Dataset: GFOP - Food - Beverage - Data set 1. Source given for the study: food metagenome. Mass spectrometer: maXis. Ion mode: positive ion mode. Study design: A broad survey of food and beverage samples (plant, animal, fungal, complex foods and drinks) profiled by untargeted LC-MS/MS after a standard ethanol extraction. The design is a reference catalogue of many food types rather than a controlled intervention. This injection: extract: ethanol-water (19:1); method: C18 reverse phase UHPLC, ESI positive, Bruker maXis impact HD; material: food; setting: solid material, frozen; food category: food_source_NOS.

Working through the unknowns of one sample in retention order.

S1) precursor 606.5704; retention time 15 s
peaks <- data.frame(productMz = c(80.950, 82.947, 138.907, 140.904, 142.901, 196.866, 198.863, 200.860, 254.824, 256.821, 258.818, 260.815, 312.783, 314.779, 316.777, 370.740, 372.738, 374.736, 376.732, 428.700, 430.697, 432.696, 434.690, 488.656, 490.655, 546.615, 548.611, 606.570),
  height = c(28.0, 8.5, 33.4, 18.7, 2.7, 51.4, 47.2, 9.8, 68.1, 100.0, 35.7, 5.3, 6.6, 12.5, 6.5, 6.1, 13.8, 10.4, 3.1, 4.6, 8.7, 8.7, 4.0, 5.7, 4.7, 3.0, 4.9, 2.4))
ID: Likely inorganic or metal-containing ion. Estimated probability 0.80.

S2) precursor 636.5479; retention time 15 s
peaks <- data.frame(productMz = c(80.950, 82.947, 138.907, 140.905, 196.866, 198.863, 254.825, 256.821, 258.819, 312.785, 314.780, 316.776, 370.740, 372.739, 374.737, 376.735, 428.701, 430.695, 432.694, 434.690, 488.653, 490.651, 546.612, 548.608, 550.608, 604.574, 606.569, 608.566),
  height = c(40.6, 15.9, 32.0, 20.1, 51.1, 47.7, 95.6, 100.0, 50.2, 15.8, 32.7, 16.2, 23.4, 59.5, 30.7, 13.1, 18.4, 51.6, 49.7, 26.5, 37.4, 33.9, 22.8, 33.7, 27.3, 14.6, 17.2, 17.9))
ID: Likely inorganic or metal-containing ion. Estimated probability 0.80.

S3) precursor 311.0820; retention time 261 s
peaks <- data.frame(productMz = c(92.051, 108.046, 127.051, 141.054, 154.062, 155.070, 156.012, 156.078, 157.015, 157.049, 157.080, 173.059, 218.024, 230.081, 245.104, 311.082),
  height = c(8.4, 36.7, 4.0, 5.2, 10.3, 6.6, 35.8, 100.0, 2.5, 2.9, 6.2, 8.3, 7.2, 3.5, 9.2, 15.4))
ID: Likely Sulfadimethoxine, COc1cc(NS(=O)(=O)c2ccc(N)cc2)nc(OC)n1 (C12H14N4O4S, [M+H]+). Likely class: Benzene and substituted derivatives. Estimated probability 0.79.
Structure candidates for C12H14N4O4S [M+H]+, most likely first: 0.79 Sulfadimethoxine, COc1cc(NS(=O)(=O)c2ccc(N)cc2)nc(OC)n1; 0.09 sulphamoprine, COc1cc(OC)nc(NS(=O)(=O)c2ccc(N)cc2)n1; 0.05 Sulfadoxine, COc1ncnc(NS(=O)(=O)c2ccc(N)cc2)c1OC; 0.07 not listed
